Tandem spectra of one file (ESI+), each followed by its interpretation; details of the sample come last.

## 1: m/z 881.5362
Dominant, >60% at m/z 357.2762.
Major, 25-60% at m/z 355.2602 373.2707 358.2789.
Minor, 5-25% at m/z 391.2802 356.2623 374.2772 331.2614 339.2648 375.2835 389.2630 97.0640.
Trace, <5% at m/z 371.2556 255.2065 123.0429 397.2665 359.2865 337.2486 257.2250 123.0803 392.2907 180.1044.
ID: Ion formula probably C49H78NaO12+. This ion alone may not settle the call. Eluted at 317 s.
Assigned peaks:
- m/z 397.2665 C24H38NaO3+
- m/z 389.2630 C22H38NaO4+
- m/z 375.2835 C22H40NaO3+
- m/z 97.0640 C6H9O+

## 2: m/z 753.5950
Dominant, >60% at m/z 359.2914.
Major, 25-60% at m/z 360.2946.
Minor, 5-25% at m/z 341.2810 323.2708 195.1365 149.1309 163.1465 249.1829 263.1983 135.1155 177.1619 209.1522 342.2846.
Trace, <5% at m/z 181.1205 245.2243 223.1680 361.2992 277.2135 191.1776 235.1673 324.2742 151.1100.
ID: The ion is C48H81O6+. This scan alone may not settle the call. Eluted at 405 s.
Assigned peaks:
- m/z 359.2914 C24H39O2+
- m/z 341.2810 C24H37O+
- m/z 323.2708 C24H35+
- m/z 263.1983 C17H27O2+
- m/z 249.1829 C16H25O2+
- m/z 245.2243 C18H29+
- m/z 223.1680 C14H23O2+
- m/z 209.1522 C13H21O2+
- m/z 195.1365 C12H19O2+
- m/z 181.1205 C11H17O2+
- m/z 177.1619 C13H21+
- m/z 163.1465 C12H19+
- m/z 149.1309 C11H17+
- m/z 135.1155 C10H15+

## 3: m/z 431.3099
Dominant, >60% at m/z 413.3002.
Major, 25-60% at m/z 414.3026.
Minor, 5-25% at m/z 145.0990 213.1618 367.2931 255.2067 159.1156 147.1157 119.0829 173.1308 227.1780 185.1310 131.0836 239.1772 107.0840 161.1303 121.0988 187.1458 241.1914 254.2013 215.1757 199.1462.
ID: Mass differences fit H2O to 413.3002, CH2O2 + H2O to 367.2931. Formula: undetermined. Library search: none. Eluted at 331 s.

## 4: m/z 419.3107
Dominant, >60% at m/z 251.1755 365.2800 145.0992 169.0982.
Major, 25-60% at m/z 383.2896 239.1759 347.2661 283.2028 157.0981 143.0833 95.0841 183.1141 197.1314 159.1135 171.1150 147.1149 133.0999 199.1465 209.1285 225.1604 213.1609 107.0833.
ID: Mass differences fit 2 H2O to 383.2896, 3 H2O to 365.2800. Formula: undetermined. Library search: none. Eluted at 298 s.

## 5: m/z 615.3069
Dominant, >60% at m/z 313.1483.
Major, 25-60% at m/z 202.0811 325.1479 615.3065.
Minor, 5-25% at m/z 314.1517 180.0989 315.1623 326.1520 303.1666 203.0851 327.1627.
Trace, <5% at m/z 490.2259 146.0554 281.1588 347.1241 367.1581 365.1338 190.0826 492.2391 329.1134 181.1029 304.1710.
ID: [M+Na]+ of C33H44N4O6; best candidate, uncertain: Urobilinogen, CCC1=C(C)C(Cc2[nH]c(Cc3[nH]c(CC4NC(=O)C(C)=C4CC)c(C)c3CCC(=O)O)c(CCC(=O)O)c2C)NC1=O. Class: Tetrapyrroles and derivatives. Eluted at 323 s.
Assigned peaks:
- m/z 146.0554 C4H8N3O3+
Chance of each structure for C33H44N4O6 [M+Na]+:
- Urobilinogen, CCC1=C(C)C(Cc2[nH]c(Cc3[nH]c(CC4NC(=O)C(C)=C4CC)c(C)c3CCC(=O)O)c(CCC(=O)O)c2C)NC1=O 0.57
- CCC1=C(C)C(Cc2[nH]c(Cc3[nH]c(CC4NC(=O)C(CC)=C4C)c(C)c3CCC(=O)O)c(CCC(=O)O)c2C)NC1=O 0.16
- other 0.27

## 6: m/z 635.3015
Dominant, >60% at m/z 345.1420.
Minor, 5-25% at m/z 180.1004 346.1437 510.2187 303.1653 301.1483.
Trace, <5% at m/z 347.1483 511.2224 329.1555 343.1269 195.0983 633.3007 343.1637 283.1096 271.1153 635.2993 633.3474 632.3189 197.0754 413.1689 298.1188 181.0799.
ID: Ion C34H43N4O8+, likely [M+H]+ of C34H42N4O8; structure open. Class: Tetrapyrroles and derivatives. Eluted at 311 s.
Assigned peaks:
- m/z 635.2993 C34H43N4O8+ precursor
- m/z 510.2187 C27H32N3O7+ (loss of C7H11NO)
- m/z 303.1653 C12H23N4O5+
- m/z 301.1483 C12H21N4O5+
- m/z 180.1004 C10H14NO2+

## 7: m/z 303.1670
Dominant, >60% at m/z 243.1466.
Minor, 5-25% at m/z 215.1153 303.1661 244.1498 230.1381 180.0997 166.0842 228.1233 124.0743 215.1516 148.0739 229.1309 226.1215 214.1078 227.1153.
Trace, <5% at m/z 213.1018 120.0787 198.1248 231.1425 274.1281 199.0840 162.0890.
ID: [M+H]+ of C17H22N2O3; a weak lead is CCC1=C(C)C(=O)NC1=Cc1[nH]c(C)c(CCC(=O)O)c1C or something close to it. Class: Tetrapyrroles and derivatives. Eluted at 301 s.
Assigned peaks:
- m/z 303.1661 C17H23N2O3+ precursor
- m/z 243.1466 C15H19N2O+ (loss of C2H4O2)
- m/z 229.1309 C14H17N2O+ (loss of C3H6O2)
- m/z 227.1153 C14H15N2O+ (loss of C3H8O2)
- m/z 226.1215 C15H16NO+ (loss of C2H7NO2)
- m/z 215.1153 C13H15N2O+ (loss of C4H8O2)
- m/z 213.1018 C13H13N2O+ (loss of C4H10O2)
- m/z 180.0997 C10H14NO2+ (loss of C7H9NO)
- m/z 166.0842 C9H12NO2+ (loss of C8H11NO)
- m/z 148.0739 C9H10NO+ (loss of C8H13NO2)
- m/z 124.0743 C7H10NO+ (loss of C10H13NO2)
Chance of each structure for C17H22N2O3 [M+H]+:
- CCC1=C(C)C(=O)NC1=Cc1[nH]c(C)c(CCC(=O)O)c1C 0.29
- CCC1=C(CC)C(=Cc2[nH]cc(CCC(=O)O)c2C)NC1=O 0.05
- CCC1=C(C)C(=O)NC1=Cc1cc(C)c(CCCC(=O)O)[nH]1 0.04
- other 0.62

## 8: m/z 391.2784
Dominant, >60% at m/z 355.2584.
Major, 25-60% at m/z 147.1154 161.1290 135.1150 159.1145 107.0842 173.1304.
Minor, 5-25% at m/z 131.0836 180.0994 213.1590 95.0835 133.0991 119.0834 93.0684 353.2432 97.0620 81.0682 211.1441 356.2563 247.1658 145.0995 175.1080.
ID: Mass differences fit 2 H2O to 355.2584. Formula: undetermined. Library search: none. Eluted at 296 s.

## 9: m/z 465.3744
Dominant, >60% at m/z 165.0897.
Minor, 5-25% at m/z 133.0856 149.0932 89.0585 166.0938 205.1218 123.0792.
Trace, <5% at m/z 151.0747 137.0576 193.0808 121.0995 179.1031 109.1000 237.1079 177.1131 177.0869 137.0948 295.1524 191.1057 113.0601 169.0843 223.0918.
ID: Ion formula probably C25H53O7+. This scan alone may not settle the call. Eluted at 429 s.
Assigned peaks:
- m/z 205.1218 C13H17O2+
- m/z 165.0897 C10H13O2+
- m/z 151.0747 C9H11O2+
Chance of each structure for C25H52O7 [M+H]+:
- CCCCCCCCCCCCCOCCOCCOCCOCCOCCOCCO 0.31
- CC(C)CCCCCCCCCCOCCOCCOCCOCCOCCOCCO 0.03
- other 0.66

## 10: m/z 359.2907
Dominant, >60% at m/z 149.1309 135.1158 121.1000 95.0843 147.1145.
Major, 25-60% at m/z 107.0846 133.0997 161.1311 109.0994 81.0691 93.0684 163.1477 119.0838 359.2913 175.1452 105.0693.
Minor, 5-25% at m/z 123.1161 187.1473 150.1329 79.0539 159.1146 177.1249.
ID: Likely Lithocholic acid, CC(CCC(=O)O)C1CCC2C3CCC4CC(O)CCC4(C)C3CCC12C or a close isomer (C24H40O3, [M+H-H2O]+). Eluted at 413 s.
Assigned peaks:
- m/z 359.2913 C24H39O2+ precursor
- m/z 187.1473 C14H19+ (loss of C10H20O2)
- m/z 163.1477 C12H19+ (loss of C12H20O2)
- m/z 161.1311 C12H17+ (loss of C12H22O2)
- m/z 149.1309 C11H17+
- m/z 135.1158 C10H15+
- m/z 133.0997 C10H13+
- m/z 123.1161 C9H15+
- m/z 121.1000 C9H13+
- m/z 119.0838 C9H11+
- m/z 109.0994 C8H13+
- m/z 107.0846 C8H11+
- m/z 105.0693 C8H9+
- m/z 95.0843 C7H11+
- m/z 93.0684 C7H9+
- m/z 81.0691 C6H9+
- m/z 79.0539 C6H7+
Chance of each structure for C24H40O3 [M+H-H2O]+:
- Lithocholic acid, CC(CCC(=O)O)C1CCC2C3CCC4CC(O)CCC4(C)C3CCC12C 0.46
- CC(CCC(=O)O)C1CCC2C3CCC4CCCC(O)C4(C)C3CCC12C 0.04
- 7alpha-Hydroxy-5beta-cholan-24-oic Acid, CC(CCC(=O)O)C1CCC2C3C(O)CC4CCCCC4(C)C3CCC12C 0.03
- other 0.47

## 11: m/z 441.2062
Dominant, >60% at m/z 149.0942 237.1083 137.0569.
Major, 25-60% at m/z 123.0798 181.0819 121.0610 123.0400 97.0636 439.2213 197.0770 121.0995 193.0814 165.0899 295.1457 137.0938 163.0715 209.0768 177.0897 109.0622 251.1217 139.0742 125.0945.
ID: Mass differences fit C6H10O4 to 295.1457. Formula: undetermined. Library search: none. Eluted at 443 s.

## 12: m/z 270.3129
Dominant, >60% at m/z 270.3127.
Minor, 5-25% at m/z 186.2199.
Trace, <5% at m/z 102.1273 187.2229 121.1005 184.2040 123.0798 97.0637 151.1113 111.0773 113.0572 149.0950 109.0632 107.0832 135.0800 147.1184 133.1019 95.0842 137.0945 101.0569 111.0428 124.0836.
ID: Ion formula probably C18H40N+. This scan alone may not settle the call. Eluted at 368 s.
Assigned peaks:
- m/z 270.3127 C18H40N+ precursor
- m/z 186.2199 C12H28N+ (loss of C6H12)
- m/z 184.2040 C12H26N+ (loss of C6H14)
- m/z 102.1273 C6H16N+ (loss of C12H24)

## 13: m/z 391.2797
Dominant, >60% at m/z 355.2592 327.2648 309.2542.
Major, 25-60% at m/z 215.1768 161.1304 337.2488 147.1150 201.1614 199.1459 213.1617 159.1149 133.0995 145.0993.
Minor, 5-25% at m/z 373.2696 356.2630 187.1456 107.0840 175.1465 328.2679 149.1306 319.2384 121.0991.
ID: Mass differences fit H2O to 373.2696, 2 H2O to 355.2592, 3 H2O to 337.2488, CH2O2 + H2O to 327.2648. Ranked ion formulas (unconfirmed): C19H39N2O6+ 0.56. If right, neutral C19H38N2O6, [M+H]+. Assuming C19H39N2O6+: fragments: 373.2696 C19H37N2O5+, 355.2592 C19H35N2O4+, 337.2488 C19H33N2O3+, 327.2648 C18H35N2O3+, 319.2384 C19H31N2O2+, 309.2542 C18H33N2O2+, 213.1617 C16H21+, 201.1614 C15H21+, 199.1459 C15H19+, 187.1456 C14H19+, 175.1465 C13H19+, 161.1304 C12H17+, 159.1149 C12H15+, 149.1306 C11H17+, 147.1150 C11H15+, 145.0993 C11H13+, 133.0995 C10H13+, 107.0840 C8H11+. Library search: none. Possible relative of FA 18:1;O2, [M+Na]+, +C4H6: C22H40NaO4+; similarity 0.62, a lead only. Eluted at 331 s.

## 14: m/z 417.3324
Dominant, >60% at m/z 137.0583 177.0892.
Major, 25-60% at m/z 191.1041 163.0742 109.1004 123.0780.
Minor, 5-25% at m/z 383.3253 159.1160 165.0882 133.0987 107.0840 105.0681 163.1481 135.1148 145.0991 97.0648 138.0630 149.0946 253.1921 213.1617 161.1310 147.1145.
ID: Ion formula probably C27H45O3+. Eluted at 400 s.
Assigned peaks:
- m/z 213.1617 C16H21+
- m/z 191.1041 C12H15O2+
- m/z 177.0892 C11H13O2+
- m/z 163.1481 C12H19+
- m/z 163.0742 C10H11O2+
- m/z 161.1310 C12H17+
- m/z 159.1160 C12H15+
- m/z 149.0946 C10H13O+
- m/z 145.0991 C11H13+
- m/z 135.1148 C10H15+
- m/z 109.1004 C8H13+
- m/z 107.0840 C8H11+
- m/z 105.0681 C8H9+
- m/z 97.0648 C6H9O+
Chance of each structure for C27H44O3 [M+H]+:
- Secalciferol, C=C1CCC(O)CC1=CC=C1CCCC2(C)C1CCC2C(C)CCC(O)C(C)(C)O 0.07
- Calcitriol, C=C1C(=CC=C2CCCC3(C)C2CCC3C(C)CCCC(C)(C)O)CC(O)CC1O 0.03
- other 0.90

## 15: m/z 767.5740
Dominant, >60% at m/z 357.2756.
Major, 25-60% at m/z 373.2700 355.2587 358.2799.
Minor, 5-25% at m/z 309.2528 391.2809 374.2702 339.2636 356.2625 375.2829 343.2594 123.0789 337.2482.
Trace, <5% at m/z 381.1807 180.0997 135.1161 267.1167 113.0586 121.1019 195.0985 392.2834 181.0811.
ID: [M+H]+ of C48H78O7; a weak lead is CC(CCC(=O)OC1CCC2(C)C(C1)CC(O)C1C2CCC2(C)C(C(C)CCC(=O)O)CCC12)C1CCC2C3C(O)CC4CC(O)CCC4(C)C3CCC12C or something close to it. Class: Steroids and steroid derivatives. Eluted at 339 s.
Assigned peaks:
- m/z 391.2809 C24H39O4+
- m/z 381.1807 C27H25O2+
- m/z 373.2700 C24H37O3+
- m/z 357.2756 C24H37O2+
- m/z 355.2587 C24H35O2+
- m/z 343.2594 C23H35O2+
- m/z 337.2482 C24H33O+
- m/z 267.1167 C21H15+
- m/z 135.1161 C10H15+
- m/z 121.1019 C9H13+
- m/z 113.0586 C6H9O2+
Chance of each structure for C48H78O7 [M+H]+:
- CC(CCC(=O)OC1CCC2(C)C(CCC3C2CC(O)C2(C)C(C(C)CCC(=O)O)CCC32)C1)C1CCC2C3CCC4CC(O)CCC4(C)C3CC(O)C12C 0.10
- CC(CCC(=O)OC1CCC2(C)C(C1)CC(O)C1C2CCC2(C)C(C(C)CCC(=O)O)CCC12)C1CCC2C3C(O)CC4CC(O)CCC4(C)C3CCC12C 0.10
- CC(CCC(=O)O)C1CCC2C3C(O)CC4CC(OC(=O)CCC(C)C5CCC6C7CCC8CC(O)CCC8(C)C7CC(O)C56C)CCC4(C)C3CCC12C 0.04
- CC(CCC(=O)OC1CCC2(C)C(CCC3C2CC(O)C2(C)C(C(C)CCC(=O)O)CCC32)C1)C1CCC2C3C(O)CC4CC(O)CCC4(C)C3CCC12C 0.03
- other 0.73

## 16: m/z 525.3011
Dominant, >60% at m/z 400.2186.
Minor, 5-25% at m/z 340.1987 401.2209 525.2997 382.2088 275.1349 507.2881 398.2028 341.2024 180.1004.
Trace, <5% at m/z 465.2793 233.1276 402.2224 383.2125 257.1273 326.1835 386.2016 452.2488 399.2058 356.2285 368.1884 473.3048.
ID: Ranked ion formulas (unconfirmed): C23H45N2O11+ 0.14. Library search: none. Eluted at 302 s.

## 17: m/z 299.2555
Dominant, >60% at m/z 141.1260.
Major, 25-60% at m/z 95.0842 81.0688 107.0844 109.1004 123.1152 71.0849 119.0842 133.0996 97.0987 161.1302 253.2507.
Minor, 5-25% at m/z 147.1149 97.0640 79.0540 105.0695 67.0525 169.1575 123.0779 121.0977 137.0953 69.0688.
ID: [M+H]+ of C18H34O3; best candidate, uncertain: 10-Oxooctadecanoic acid, CCCCCCCCC(=O)CCCCCCCCC(=O)O. Eluted at 428 s.
Assigned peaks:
- m/z 253.2507 C17H33O+ (loss of CH2O2)
- m/z 169.1575 C11H21O+ (loss of C7H14O2)
- m/z 147.1149 C11H15+ (loss of C7H20O3)
- m/z 141.1260 C9H17O+ (loss of C9H18O2)
- m/z 137.0953 C9H13O+ (loss of C9H22O2)
- m/z 133.0996 C10H13+ (loss of C8H22O3)
- m/z 123.1152 C9H15+ (loss of C9H20O3)
- m/z 119.0842 C9H11+ (loss of C9H24O3)
- m/z 109.1004 C8H13+ (loss of C10H22O3)
- m/z 107.0844 C8H11+ (loss of C10H24O3)
- m/z 105.0695 C8H9+ (loss of C10H26O3)
- m/z 97.0640 C6H9O+
- m/z 95.0842 C7H11+
- m/z 81.0688 C6H9+
- m/z 79.0540 C6H7+
- m/z 71.0849 C5H11+
- m/z 69.0688 C5H9+
- m/z 67.0525 C5H7+
Chance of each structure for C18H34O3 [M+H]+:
- 10-Oxooctadecanoic acid, CCCCCCCCC(=O)CCCCCCCCC(=O)O 0.64
- other 0.36

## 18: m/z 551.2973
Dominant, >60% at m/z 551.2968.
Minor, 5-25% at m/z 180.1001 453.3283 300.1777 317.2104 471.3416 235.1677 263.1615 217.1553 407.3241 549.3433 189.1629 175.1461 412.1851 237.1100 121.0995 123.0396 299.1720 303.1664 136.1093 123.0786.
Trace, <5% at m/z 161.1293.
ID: Ion formula probably C30H47O7S+. This scan alone may not settle the call. Eluted at 344 s.

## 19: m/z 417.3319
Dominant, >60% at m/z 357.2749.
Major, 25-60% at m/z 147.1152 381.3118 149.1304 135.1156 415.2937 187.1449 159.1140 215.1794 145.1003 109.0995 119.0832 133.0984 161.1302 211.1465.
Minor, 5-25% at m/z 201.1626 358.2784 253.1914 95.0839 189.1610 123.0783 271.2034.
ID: Ion formula probably C27H45O3+. This scan alone may not settle the call. Eluted at 337 s.
Assigned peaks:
- m/z 381.3118 C27H41O+ (loss of 2 H2O)
- m/z 357.2749 C24H37O2+ (loss of C3H8O)
- m/z 271.2034 C19H27O+ (loss of C8H18O2)
- m/z 215.1794 C16H23+
- m/z 211.1465 C16H19+
- m/z 201.1626 C15H21+
- m/z 149.1304 C11H17+
- m/z 147.1152 C11H15+
- m/z 145.1003 C11H13+
- m/z 135.1156 C10H15+
- m/z 109.0995 C8H13+
- m/z 95.0839 C7H11+
Chance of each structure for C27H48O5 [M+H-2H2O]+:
- CC(CO)CC(O)CC(C)C1CCC2C3C(O)CC4CC(O)CCC4(C)C3CC(O)C12C 0.04
- Latimerol, CC(CCCC(CO)CO)C1CCC2C3C(O)CC4CC(O)CCC4(C)C3CC(O)C12C 0.03
- 5beta-Bufol, CC(CCCC(C)(O)CO)C1CCC2C3C(O)CC4CC(O)CCC4(C)C3CC(O)C12C 0.03
- other 0.90

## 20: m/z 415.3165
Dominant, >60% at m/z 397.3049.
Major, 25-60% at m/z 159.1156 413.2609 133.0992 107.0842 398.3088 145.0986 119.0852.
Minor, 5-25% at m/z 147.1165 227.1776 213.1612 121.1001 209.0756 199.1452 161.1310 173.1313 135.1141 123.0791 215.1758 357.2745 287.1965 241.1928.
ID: [M+H-2H2O]+ of C27H46O5; a weak lead is trihydroxycholestanoic acid, CC(CCCC(C)C1CCC2C3C(O)CC4CC(O)CCC4(C)C3CC(O)C12C)C(=O)O or something close to it. This scan alone may not settle the call. Eluted at 363 s.
Assigned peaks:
- m/z 397.3049 C27H41O2+ (loss of H2O)
- m/z 357.2745 C24H37O2+ (loss of C3H6O)
- m/z 241.1928 C18H25+ (loss of C9H18O3)
- m/z 227.1776 C17H23+ (loss of C10H20O3)
- m/z 213.1612 C16H21+
- m/z 173.1313 C13H17+
- m/z 161.1310 C12H17+
- m/z 159.1156 C12H15+
- m/z 147.1165 C11H15+
- m/z 133.0992 C10H13+
- m/z 121.1001 C9H13+
- m/z 119.0852 C9H11+
- m/z 107.0842 C8H11+
Chance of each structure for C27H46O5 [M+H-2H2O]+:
- trihydroxycholestanoic acid, CC(CCCC(C)C1CCC2C3C(O)CC4CC(O)CCC4(C)C3CC(O)C12C)C(=O)O 0.13
- CC(CCCC(C)C1CC(O)C2C3C(O)CC4CC(O)CCC4(C)C3CCC12C)C(=O)O 0.04
- CCC1C(O)C2C(CC(O)C3(C)C(C(C)CC(C)C(=O)O)CCC23)C2(C)CCC(O)CC12 0.03
- other 0.80

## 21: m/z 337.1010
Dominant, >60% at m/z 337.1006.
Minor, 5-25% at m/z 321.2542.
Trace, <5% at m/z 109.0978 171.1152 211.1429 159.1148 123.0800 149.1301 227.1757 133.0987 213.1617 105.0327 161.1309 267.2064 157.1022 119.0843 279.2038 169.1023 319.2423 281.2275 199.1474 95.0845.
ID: Ion formula probably C18H18NaO5+. This scan alone may not settle the call. Eluted at 358 s.

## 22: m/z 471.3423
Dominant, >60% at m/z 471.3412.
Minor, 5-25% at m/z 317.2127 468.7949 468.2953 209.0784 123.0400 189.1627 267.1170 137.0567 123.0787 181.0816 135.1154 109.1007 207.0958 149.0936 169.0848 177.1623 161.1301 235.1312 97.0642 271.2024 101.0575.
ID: The ion is C30H47O4+. This scan alone may not settle the call. Eluted at 404 s.

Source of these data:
Species: Homo sapiens
Instrument: maXis
Method: C18 RP-UHPLC, positive ESI, Bruker maXis Impact HD
Material: feces (swab extract)
Extract: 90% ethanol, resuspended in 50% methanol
Project: feeding study
Keywords: human, fecal, swab wash test
